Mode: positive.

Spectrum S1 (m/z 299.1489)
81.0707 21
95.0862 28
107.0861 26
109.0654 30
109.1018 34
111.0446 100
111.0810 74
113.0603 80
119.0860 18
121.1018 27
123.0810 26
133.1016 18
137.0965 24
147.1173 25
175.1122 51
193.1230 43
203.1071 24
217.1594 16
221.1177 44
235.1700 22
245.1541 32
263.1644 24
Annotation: C15H23O6+; most likely C15H22O6 as [M+H]+. No structure assigned. Retention time: 12.9 min.
Peak formulas, by exact mass: 221.1177 C13H17O3+; 203.1071 C13H15O2+; 193.1230 C12H17O2+; 175.1122 C12H15O+; 147.1173 C11H15+; 137.0965 C9H13O+; 133.1016 C10H13+; 123.0810 C8H11O+; 121.1018 C9H13+; 119.0860 C9H11+; 113.0603 C6H9O2+; 111.0810 C7H11O+; 111.0446 C6H7O2+; 109.1018 C8H13+; 109.0654 C7H9O+; 107.0861 C8H11+; 95.0862 C7H11+; 81.0707 C6H9+

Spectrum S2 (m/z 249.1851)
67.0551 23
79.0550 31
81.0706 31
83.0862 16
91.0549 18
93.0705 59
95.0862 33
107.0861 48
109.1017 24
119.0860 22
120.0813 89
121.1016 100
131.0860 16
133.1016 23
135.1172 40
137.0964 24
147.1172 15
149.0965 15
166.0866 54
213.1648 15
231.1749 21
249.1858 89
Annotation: Mass differences fit H2O to 231.1749, 2 H2O to 213.1648. Low-mass fragments fit 147.1172 C11H15+, 135.1172 C10H15+, 133.1016 C10H13+, 131.0860 C10H11+, 121.1016 C9H13+, 119.0860 C9H11+, 109.1017 C8H13+, 107.0861 C8H11+, 95.0862 C7H11+, 93.0705 C7H9+, 91.0549 C7H7+, 83.0862 C6H11+, 81.0706 C6H9+, 79.0550 C6H7+, 67.0551 C5H7+. Commonly read as 91.0549 (benzyl or tropylium), though other structures fit. Retention time: 12.9 min.

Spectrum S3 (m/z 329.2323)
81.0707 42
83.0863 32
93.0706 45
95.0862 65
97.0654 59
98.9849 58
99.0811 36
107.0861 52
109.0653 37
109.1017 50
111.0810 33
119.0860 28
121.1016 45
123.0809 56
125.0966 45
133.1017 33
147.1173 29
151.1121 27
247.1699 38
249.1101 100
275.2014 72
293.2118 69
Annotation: The ion is C18H33O5+. Retention time: 12.9 min.
Peak formulas, by exact mass: 293.2118 C18H29O3+; 275.2014 C18H27O2+; 247.1699 C16H23O2+; 151.1121 C10H15O+; 147.1173 C11H15+; 133.1017 C10H13+; 125.0966 C8H13O+; 123.0809 C8H11O+; 121.1016 C9H13+; 119.0860 C9H11+; 111.0810 C7H11O+; 109.1017 C8H13+; 109.0653 C7H9O+; 107.0861 C8H11+; 99.0811 C6H11O+; 97.0654 C6H9O+; 95.0862 C7H11+; 93.0706 C7H9+; 83.0863 C6H11+; 81.0707 C6H9+

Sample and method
Species: Mus musculus
MS platform: Q-Exactive
Study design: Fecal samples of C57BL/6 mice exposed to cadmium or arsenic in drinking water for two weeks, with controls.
Strain: C57BL/6
Time: 2 weeks exposure
Method: nanoLC Q-Exactive positive DDA
Material: feces
Medium: drinking water
Project: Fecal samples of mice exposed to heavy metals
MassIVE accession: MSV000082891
